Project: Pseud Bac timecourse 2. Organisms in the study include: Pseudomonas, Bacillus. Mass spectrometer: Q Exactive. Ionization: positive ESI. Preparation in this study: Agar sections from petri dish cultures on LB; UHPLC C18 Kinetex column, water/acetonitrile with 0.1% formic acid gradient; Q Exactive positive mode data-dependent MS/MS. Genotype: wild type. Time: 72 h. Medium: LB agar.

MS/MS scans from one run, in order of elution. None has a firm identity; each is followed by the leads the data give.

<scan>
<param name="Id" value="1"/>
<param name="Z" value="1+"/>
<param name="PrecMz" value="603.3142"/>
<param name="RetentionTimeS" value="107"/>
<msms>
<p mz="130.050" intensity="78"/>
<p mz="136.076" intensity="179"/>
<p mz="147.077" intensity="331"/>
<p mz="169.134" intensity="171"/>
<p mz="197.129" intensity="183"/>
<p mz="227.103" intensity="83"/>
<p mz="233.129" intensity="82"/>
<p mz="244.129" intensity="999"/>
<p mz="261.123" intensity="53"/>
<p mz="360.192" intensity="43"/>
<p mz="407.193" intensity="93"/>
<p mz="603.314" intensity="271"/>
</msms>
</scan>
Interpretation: Likely CC(C)C(N)C(=O)N1CCCC1C(=O)NC(Cc1ccc(O)cc1)C(=O)N1CCCC1C(=O)NC(CCC(N)=O)C(=O)O or a close isomer (C29H42N6O8, [M+H]+).
Ranked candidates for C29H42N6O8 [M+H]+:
CC(C)C(N)C(=O)N1CCCC1C(=O)NC(Cc1ccc(O)cc1)C(=O)N1CCCC1C(=O)NC(CCC(N)=O)C(=O)O 0.78
something else 0.22

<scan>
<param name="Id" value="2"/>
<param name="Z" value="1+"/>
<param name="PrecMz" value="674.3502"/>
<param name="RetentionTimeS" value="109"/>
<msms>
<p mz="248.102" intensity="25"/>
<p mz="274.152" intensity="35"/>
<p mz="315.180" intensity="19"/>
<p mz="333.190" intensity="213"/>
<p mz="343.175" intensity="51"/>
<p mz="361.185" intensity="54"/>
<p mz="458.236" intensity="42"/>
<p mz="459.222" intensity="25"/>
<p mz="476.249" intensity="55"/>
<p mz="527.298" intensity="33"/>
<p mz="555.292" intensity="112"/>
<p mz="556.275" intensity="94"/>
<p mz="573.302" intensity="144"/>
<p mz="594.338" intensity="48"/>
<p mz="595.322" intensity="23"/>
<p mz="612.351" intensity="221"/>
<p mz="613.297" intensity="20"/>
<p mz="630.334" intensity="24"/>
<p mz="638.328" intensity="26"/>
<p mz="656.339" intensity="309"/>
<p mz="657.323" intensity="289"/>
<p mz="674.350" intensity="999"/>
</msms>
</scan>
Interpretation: Neutral losses: NH3 to 657.323, H2O to 656.339. Fragments: 657.323 C30H46N6NaO9+, 656.339 C30H47N7NaO8+. Best ion formula, uncertain: C30H49N7NaO9+.

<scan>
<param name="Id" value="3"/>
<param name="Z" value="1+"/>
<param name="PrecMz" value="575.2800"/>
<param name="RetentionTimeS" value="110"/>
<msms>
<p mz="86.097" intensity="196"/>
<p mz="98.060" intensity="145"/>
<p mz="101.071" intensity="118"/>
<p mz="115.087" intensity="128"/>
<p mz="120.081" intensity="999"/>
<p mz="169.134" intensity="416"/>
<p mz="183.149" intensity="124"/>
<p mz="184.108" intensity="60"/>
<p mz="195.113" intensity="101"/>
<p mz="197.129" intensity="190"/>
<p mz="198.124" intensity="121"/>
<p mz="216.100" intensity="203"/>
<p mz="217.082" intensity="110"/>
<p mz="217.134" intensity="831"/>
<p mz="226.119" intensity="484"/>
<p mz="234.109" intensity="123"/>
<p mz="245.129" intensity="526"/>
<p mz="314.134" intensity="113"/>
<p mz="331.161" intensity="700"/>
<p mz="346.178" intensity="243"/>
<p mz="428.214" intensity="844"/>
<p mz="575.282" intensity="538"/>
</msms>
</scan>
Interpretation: Main product ions: 428.214 C18H30N5O7+, 217.134 C13H17N2O+, 120.081 C8H10N+. Likely NC(=O)CCC(NC(=O)C1CCCN1C(=O)C1CCCN1C(=O)C(N)Cc1ccccc1)C(=O)NC(CO)C(=O)O or a close isomer (C27H38N6O8, [M+H]+).
Ranked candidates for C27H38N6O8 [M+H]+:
NC(=O)CCC(NC(=O)C1CCCN1C(=O)C1CCCN1C(=O)C(N)Cc1ccccc1)C(=O)NC(CO)C(=O)O 0.77
something else 0.23

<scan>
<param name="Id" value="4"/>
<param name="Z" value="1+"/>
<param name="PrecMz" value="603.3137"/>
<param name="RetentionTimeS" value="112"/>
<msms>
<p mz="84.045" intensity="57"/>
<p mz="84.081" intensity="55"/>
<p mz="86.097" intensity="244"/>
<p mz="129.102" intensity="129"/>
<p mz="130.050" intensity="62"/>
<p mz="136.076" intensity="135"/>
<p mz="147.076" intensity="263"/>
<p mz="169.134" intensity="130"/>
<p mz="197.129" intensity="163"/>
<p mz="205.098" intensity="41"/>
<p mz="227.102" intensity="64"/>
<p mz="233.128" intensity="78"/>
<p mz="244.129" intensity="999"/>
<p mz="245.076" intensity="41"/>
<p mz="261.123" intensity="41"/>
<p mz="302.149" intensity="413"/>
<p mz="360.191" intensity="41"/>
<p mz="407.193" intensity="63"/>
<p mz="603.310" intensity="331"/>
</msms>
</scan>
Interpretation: Best ion formula, uncertain: C29H43N6O8+.
Ranked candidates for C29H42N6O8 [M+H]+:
CC(C)C(NC(=O)C1CCCN1)C(=O)NC(Cc1ccc(O)cc1)C(=O)N1CCCC1C(=O)NC(CCC(N)=O)C(=O)O (in silico) 0.09
CC(C)C(N)C(=O)N1CCCC1C(=O)NC(Cc1ccc(O)cc1)C(=O)N1CCCC1C(=O)NC(CCC(N)=O)C(=O)O 0.08
something else 0.83

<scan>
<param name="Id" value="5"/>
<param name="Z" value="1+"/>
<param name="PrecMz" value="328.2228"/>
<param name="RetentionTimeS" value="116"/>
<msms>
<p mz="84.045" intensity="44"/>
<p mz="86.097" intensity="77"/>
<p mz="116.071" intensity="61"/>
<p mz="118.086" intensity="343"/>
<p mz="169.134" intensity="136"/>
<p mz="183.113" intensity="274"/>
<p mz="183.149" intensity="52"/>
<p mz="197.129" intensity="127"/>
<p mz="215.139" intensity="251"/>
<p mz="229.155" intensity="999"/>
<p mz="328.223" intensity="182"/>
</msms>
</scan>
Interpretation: Fragment formulas: 229.155 C11H21N2O3+, 215.139 C10H19N2O3+, 197.129 C10H17N2O2+, 183.113 C9H15N2O2+, 169.134 C9H17N2O+, 118.086 C5H12NO2+. Tentatively Ile-Pro-Val, CCC(C)C(N)C(=O)N1CCCC1C(=O)NC(C(=O)O)C(C)C or a related isomer (C16H29N3O4, [M+H]+).
Ranked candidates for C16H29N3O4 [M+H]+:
CCC(C)C(NC(=O)C1CCCN1C(=O)C(N)C(C)C)C(=O)O 0.29
Diprotin B, CC(C)CC(NC(=O)C1CCCN1C(=O)C(N)C(C)C)C(=O)O 0.26
Ile-Pro-Val, CCC(C)C(N)C(=O)N1CCCC1C(=O)NC(C(=O)O)C(C)C 0.05
something else 0.40

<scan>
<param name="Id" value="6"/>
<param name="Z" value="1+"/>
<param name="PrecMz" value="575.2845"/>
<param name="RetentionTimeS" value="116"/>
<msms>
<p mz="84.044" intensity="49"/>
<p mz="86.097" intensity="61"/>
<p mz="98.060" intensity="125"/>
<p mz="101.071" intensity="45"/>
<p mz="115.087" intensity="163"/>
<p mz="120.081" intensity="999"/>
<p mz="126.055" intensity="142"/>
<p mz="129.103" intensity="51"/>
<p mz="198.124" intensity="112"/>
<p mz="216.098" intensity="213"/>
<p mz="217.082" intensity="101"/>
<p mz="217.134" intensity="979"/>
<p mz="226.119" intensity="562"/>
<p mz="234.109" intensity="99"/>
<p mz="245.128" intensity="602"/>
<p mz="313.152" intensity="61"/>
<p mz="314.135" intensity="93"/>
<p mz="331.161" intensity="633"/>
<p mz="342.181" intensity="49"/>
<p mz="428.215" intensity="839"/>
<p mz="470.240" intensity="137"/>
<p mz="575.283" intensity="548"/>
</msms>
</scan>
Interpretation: Fragments: 428.215 C18H30N5O7+, 331.161 C13H23N4O6+, 217.134 C13H17N2O+, 120.081 C8H10N+. Likely NC(=O)CCC(NC(=O)C1CCCN1C(=O)C1CCCN1C(=O)C(N)Cc1ccccc1)C(=O)NC(CO)C(=O)O or a close isomer (C27H38N6O8, [M+H]+).
Ranked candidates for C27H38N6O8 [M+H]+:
NC(=O)CCC(NC(=O)C1CCCN1C(=O)C1CCCN1C(=O)C(N)Cc1ccccc1)C(=O)NC(CO)C(=O)O 0.78
something else 0.22

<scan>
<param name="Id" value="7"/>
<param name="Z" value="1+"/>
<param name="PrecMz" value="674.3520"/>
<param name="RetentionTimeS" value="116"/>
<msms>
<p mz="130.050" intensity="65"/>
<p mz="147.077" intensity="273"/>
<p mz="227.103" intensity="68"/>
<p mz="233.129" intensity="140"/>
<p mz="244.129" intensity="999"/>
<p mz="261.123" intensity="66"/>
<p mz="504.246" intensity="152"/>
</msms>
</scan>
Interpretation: Likely formula C30H49N7O9 ([M+Na]+, ion C30H49N7NaO9+). Another ion of the same compound would help confirm this.

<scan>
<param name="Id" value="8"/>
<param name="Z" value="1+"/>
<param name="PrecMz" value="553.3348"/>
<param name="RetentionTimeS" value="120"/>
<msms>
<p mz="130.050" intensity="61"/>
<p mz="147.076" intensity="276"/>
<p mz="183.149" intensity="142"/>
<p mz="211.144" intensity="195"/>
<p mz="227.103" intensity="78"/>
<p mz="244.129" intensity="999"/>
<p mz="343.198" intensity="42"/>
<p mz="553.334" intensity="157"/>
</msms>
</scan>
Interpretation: Assigned ions: 244.129 C10H18N3O4+, 211.144 C11H19N2O2+, 183.149 C10H19N2O+, 147.076 C5H11N2O3+. Tentatively CC(C)CC(N)C(=O)N1CCCC1C(=O)NC(C(=O)N1CCCC1C(=O)NC(CCC(N)=O)C(=O)O)C(C)C or a related isomer (C26H44N6O7, [M+H]+).
Ranked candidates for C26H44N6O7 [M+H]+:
CC(C)CC(N)C(=O)N1CCCC1C(=O)NC(C(=O)N1CCCC1C(=O)NC(CCC(N)=O)C(=O)O)C(C)C 0.54
CCC(C)C(N)C(=O)N1CCCC1C(=O)NC(C(=O)N1CCCC1C(=O)NC(CCC(N)=O)C(=O)O)C(C)C (in silico) 0.07
something else 0.39

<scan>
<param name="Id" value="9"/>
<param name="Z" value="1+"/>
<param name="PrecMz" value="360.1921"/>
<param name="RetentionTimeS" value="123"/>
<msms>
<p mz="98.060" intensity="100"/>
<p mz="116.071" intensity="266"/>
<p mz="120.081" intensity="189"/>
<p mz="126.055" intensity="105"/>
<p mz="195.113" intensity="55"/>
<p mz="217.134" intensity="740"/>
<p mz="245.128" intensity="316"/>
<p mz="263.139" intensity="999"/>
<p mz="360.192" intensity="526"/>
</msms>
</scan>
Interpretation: Fragment formulas: 263.139 C14H19N2O3+, 217.134 C13H17N2O+. Tentatively Pro-Pro-Phe, O=C(O)C(Cc1ccccc1)NC(=O)C1CCCN1C(=O)C1CCCN1 or a related isomer (C19H25N3O4, [M+H]+).
Ranked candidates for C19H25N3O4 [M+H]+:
Pro-Pro-Phe, O=C(O)C(Cc1ccccc1)NC(=O)C1CCCN1C(=O)C1CCCN1 0.34
Pro-Phe-Pro, O=C(NC(Cc1ccccc1)C(=O)N1CCCC1C(=O)O)C1CCCN1 0.09
something else 0.57

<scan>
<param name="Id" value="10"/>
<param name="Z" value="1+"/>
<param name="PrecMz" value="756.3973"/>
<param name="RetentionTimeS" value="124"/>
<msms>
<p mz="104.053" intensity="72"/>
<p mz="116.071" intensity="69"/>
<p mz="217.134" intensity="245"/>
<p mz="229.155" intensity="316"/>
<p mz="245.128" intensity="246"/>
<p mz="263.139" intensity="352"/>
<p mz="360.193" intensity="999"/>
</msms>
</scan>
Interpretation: By mass alone: 116.071 C5H10NO2+. No confident formula. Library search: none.

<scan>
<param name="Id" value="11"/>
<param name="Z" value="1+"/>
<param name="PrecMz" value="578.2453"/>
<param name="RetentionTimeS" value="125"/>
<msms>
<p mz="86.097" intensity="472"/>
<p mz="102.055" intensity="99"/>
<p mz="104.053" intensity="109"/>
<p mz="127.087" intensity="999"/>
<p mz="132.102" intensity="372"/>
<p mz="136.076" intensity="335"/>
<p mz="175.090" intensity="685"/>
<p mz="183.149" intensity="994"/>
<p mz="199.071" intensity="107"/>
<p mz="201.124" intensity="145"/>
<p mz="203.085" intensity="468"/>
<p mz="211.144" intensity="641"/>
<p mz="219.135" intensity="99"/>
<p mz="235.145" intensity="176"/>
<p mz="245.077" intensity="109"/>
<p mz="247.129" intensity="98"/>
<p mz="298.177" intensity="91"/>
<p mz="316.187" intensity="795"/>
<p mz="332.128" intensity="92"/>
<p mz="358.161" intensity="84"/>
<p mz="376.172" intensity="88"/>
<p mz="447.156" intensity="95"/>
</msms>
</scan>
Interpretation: By mass alone: 132.102 C6H14NO2+, 127.087 C6H11N2O+, 86.097 C5H12N+. Commonly read as 86.097 (leucine or isoleucine immonium), though other structures fit. No confident formula. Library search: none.

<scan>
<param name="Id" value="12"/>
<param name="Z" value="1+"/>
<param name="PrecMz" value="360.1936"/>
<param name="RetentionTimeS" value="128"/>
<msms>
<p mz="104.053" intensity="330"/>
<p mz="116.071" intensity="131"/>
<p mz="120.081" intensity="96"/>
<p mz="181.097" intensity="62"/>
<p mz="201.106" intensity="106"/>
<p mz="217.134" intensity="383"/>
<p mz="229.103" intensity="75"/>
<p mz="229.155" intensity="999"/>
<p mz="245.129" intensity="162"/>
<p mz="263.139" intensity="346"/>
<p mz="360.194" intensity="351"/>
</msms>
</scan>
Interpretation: Main product ions: 263.139 C14H19N2O3+, 245.129 C14H17N2O2+, 229.155 C11H21N2O3+, 217.134 C13H17N2O+, 116.071 C5H10NO2+, 104.053 C4H10NS+. Tentatively Met-Pro-Ile, CCC(C)C(NC(=O)C1CCCN1C(=O)C(N)CCSC)C(=O)O or a related isomer (C16H29N3O4S, [M+H]+).
Ranked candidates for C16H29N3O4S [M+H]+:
Met-Pro-Ile, CCC(C)C(NC(=O)C1CCCN1C(=O)C(N)CCSC)C(=O)O 0.14
Met-Pro-Leu, CSCCC(N)C(=O)N1CCCC1C(=O)NC(CC(C)C)C(=O)O 0.14
something else 0.72

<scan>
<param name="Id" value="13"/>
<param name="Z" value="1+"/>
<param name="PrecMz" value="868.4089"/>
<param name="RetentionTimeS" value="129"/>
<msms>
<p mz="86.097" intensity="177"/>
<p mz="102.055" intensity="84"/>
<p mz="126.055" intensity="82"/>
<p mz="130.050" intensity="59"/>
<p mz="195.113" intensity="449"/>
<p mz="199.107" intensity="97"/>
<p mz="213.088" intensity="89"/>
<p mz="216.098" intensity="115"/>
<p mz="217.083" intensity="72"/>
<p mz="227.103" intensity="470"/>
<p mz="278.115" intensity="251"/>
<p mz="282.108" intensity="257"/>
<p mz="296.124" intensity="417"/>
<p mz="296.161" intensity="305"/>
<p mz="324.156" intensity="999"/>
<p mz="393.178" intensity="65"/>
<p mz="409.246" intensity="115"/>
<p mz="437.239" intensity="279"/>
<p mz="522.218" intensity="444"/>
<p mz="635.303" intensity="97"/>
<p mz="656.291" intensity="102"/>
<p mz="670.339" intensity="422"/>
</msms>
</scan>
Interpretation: Fragment formulas: 296.124 C13H18N3O5+, 195.113 C10H15N2O2+. Likely formula C37H57N9O15 ([M+H]+, ion C37H58N9O15+).

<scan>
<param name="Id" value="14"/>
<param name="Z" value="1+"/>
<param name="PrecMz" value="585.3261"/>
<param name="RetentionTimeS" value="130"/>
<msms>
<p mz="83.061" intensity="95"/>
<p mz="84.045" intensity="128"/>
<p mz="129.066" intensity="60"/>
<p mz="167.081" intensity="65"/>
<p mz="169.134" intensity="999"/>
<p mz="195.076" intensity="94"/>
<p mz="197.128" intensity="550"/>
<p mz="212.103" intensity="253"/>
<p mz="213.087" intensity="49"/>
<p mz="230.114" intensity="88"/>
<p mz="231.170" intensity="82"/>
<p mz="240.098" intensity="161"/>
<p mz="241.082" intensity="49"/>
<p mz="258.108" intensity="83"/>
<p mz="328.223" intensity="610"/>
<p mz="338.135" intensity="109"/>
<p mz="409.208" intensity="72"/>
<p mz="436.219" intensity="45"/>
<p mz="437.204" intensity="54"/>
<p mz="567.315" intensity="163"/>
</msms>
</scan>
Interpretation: Neutral losses: H2O to 567.315. Fragments: 567.315 C26H43N6O8+, 328.223 C16H30N3O4+, 240.098 C10H14N3O4+, 212.103 C9H14N3O3+, 197.128 C10H17N2O2+, 169.134 C9H17N2O+. Tentatively CC(C)CC(NC(=O)C(NC(=O)C1CCCN1C(=O)C(CCC(=O)O)NC(=O)C(N)CCC(N)=O)C(C)C)C(=O)O or a related isomer (C26H44N6O9, [M+H]+).
Ranked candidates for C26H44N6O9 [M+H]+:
CC(C)CC(NC(=O)C(NC(=O)C1CCCN1C(=O)C(CCC(=O)O)NC(=O)C(N)CCC(N)=O)C(C)C)C(=O)O 0.34
something else 0.66

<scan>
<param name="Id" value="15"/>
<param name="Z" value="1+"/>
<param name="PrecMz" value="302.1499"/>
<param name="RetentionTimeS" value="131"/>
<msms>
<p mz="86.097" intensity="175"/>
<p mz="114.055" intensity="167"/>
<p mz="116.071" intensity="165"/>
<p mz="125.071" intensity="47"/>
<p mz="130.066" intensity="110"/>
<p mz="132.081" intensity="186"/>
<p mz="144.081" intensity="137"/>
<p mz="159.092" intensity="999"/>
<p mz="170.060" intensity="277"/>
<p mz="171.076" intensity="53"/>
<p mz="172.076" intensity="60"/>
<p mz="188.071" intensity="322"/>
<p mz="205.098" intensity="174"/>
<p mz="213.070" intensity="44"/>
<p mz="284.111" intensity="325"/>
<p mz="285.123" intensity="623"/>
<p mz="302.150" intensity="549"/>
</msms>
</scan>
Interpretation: Neutral losses: NH3 to 285.123. Fragment formulas: 285.123 C16H17N2O3+, 188.071 C11H10NO2+, 159.092 C10H11N2+. Tentatively trp-pro, NC(Cc1c[nH]c2ccccc12)C(=O)N1CCCC1C(=O)O or a related isomer (C16H19N3O3, [M+H]+).
Ranked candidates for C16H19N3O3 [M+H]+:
trp-pro, NC(Cc1c[nH]c2ccccc12)C(=O)N1CCCC1C(=O)O 0.67
something else 0.33

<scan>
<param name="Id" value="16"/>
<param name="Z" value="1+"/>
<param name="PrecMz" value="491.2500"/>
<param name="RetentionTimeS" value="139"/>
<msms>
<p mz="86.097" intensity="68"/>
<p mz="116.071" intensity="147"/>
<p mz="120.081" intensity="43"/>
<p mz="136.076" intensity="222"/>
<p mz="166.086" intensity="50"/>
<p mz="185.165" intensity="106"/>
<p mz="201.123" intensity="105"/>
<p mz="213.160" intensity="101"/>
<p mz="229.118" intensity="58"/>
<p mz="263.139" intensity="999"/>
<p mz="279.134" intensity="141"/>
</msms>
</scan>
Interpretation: Likely formula C24H34N4O7 ([M+H]+, ion C24H35N4O7+). Class: Polypeptides. This scan alone may not settle the call.
Ranked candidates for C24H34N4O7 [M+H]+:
CC(C)C(NC(=O)C(CCC(=O)O)NC(=O)C1CCCN1C(=O)C(N)Cc1ccccc1)C(=O)O (in silico) 0.18
something else 0.82

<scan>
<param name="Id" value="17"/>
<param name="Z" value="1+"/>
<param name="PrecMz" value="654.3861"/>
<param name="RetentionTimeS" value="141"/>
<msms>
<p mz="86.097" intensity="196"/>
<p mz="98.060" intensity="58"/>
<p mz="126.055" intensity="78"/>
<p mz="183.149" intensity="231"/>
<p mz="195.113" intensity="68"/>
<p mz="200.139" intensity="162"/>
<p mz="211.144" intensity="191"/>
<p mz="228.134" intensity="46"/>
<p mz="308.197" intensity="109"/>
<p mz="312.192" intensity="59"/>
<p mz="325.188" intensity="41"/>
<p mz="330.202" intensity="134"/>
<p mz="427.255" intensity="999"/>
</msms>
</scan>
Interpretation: Assigned ions: 427.255 C20H35N4O6+, 211.144 C11H19N2O2+, 183.149 C10H19N2O+, 86.097 C5H12N+. Tentatively CCC(C)C(NC(=O)C(N)CC(N)=O)C(=O)N1CCCC1C(=O)N1CCCC1C(=O)NC(CC(C)C)C(=O)NC(C(=O)O)C(C)O or a related isomer (C30H51N7O9, [M+H]+).
Ranked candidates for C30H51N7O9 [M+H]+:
CCC(C)C(NC(=O)C(N)CC(N)=O)C(=O)N1CCCC1C(=O)N1CCCC1C(=O)NC(CC(C)C)C(=O)NC(C(=O)O)C(C)O 0.51
CC(C)CC(NC(=O)C1CCCN1C(=O)C1CCCN1C(=O)C(CC(C)C)NC(=O)C(N)CC(N)=O)C(=O)NC(C(=O)O)C(C)O 0.06
CCC(C)C(NC(=O)C1CCCN1C(=O)C1CCCN1C(=O)C(NC(=O)C(N)CC(N)=O)C(C)CC)C(=O)NC(C(=O)O)C(C)O (in silico) 0.03
something else 0.40

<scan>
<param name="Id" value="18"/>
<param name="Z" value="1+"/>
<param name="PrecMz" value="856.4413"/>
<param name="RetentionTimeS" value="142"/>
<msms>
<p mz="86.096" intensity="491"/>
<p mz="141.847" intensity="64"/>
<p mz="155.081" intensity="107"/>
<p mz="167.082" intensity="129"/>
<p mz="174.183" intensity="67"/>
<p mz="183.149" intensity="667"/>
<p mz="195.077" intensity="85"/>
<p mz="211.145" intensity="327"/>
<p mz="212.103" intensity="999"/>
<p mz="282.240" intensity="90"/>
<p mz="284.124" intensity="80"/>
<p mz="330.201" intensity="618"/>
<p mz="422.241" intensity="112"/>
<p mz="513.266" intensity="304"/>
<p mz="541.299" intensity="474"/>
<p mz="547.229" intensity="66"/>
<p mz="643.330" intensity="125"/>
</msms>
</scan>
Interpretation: Fragment formulas: 212.103 C9H14N3O3+, 211.145 C11H19N2O2+, 183.149 C10H19N2O+, 86.096 C5H12N+. Best ion formula, uncertain: C37H62N9O14+.

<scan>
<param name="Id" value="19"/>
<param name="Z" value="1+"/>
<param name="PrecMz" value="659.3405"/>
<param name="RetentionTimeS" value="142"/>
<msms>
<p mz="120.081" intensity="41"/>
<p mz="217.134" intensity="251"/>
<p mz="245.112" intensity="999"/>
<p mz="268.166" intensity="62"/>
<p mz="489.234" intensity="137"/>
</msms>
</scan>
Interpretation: Peaks explained: 489.234 C24H33N4O7+, 245.112 C10H17N2O5+, 217.134 C13H17N2O+. Likely CC(NC(=O)C(N)C(C)C)C(=O)N1CCCC1C(=O)NC(Cc1ccccc1)C(=O)N1CCCC1C(=O)NC(CCC(=O)O)C(=O)O or a close isomer (C32H46N6O9, [M+H]+).
Ranked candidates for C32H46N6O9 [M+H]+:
CC(NC(=O)C(N)C(C)C)C(=O)N1CCCC1C(=O)NC(Cc1ccccc1)C(=O)N1CCCC1C(=O)NC(CCC(=O)O)C(=O)O 0.79
something else 0.21

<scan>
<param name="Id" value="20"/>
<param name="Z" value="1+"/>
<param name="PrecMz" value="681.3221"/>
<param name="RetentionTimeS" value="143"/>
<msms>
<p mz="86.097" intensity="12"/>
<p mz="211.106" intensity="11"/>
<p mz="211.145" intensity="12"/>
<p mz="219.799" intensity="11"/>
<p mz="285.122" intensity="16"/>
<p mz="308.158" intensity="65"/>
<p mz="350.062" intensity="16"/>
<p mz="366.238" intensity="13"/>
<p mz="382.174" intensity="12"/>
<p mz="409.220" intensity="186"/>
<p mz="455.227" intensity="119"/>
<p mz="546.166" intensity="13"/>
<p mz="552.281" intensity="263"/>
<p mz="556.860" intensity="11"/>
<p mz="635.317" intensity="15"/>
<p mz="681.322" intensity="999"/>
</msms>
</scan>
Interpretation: Neutral losses: C5H7NO3 to 552.281. Fragment formulas: 635.317 C31H44N6NaO7+, 308.158 C13H23N3NaO4+, 211.106 C8H16N2NaO3+, 86.097 C5H12N+. Tentatively CC(NC(=O)C(N)C(C)C)C(=O)N1CCCC1C(=O)NC(Cc1ccccc1)C(=O)N1CCCC1C(=O)NC(CCC(=O)O)C(=O)O or a related isomer (C32H46N6O9, [M+Na]+).
Ranked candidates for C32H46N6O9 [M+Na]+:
CC(NC(=O)C(N)C(C)C)C(=O)N1CCCC1C(=O)NC(Cc1ccccc1)C(=O)N1CCCC1C(=O)NC(CCC(=O)O)C(=O)O 0.35
something else 0.65

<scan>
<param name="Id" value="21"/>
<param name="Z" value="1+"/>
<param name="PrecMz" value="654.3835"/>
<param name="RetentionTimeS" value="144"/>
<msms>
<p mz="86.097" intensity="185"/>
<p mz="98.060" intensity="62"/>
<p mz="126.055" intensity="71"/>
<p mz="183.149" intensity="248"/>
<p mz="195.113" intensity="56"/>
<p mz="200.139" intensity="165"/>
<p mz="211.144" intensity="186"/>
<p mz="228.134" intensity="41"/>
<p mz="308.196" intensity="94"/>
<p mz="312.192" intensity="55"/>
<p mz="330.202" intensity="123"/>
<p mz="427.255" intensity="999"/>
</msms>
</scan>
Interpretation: Fragment formulas: 427.255 C20H35N4O6+, 211.144 C11H19N2O2+, 183.149 C10H19N2O+, 86.097 C5H12N+. Tentatively CCC(C)C(NC(=O)C(N)CC(N)=O)C(=O)N1CCCC1C(=O)N1CCCC1C(=O)NC(CC(C)C)C(=O)NC(C(=O)O)C(C)O or a related isomer (C30H51N7O9, [M+H]+). Class: Polypeptides.
Ranked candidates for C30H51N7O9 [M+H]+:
CCC(C)C(NC(=O)C(N)CC(N)=O)C(=O)N1CCCC1C(=O)N1CCCC1C(=O)NC(CC(C)C)C(=O)NC(C(=O)O)C(C)O 0.51
CC(C)CC(NC(=O)C1CCCN1C(=O)C1CCCN1C(=O)C(CC(C)C)NC(=O)C(N)CC(N)=O)C(=O)NC(C(=O)O)C(C)O 0.06
CCC(C)C(NC(=O)C1CCCN1C(=O)C1CCCN1C(=O)C(NC(=O)C(N)CC(N)=O)C(C)CC)C(=O)NC(C(=O)O)C(C)O (in silico) 0.03
something else 0.40

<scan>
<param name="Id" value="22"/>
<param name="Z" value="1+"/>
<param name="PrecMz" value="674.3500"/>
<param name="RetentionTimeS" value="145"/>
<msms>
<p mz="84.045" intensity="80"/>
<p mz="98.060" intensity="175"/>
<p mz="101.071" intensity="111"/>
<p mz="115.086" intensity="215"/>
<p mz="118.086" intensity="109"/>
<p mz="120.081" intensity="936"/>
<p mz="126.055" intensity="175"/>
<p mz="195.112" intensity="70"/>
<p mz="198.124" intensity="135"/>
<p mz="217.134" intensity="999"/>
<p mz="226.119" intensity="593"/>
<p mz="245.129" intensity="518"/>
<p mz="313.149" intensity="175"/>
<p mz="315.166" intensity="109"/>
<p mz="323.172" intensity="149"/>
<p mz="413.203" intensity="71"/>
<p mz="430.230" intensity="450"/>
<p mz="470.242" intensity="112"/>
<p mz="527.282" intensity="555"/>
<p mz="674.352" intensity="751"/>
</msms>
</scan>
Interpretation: Assigned ions: 527.282 C23H39N6O8+, 430.230 C18H32N5O7+, 245.129 C14H17N2O2+, 226.119 C10H16N3O3+, 217.134 C13H17N2O+, 120.081 C8H10N+. Likely CC(C)C(NC(=O)C(CO)NC(=O)C(CCC(N)=O)NC(=O)C1CCCN1C(=O)C1CCCN1C(=O)C(N)Cc1ccccc1)C(=O)O or a close isomer (C32H47N7O9, [M+H]+). Class: Polypeptides.
Ranked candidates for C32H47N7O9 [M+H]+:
CC(C)C(NC(=O)C(CO)NC(=O)C(CCC(N)=O)NC(=O)C1CCCN1C(=O)C1CCCN1C(=O)C(N)Cc1ccccc1)C(=O)O 0.75
something else 0.25
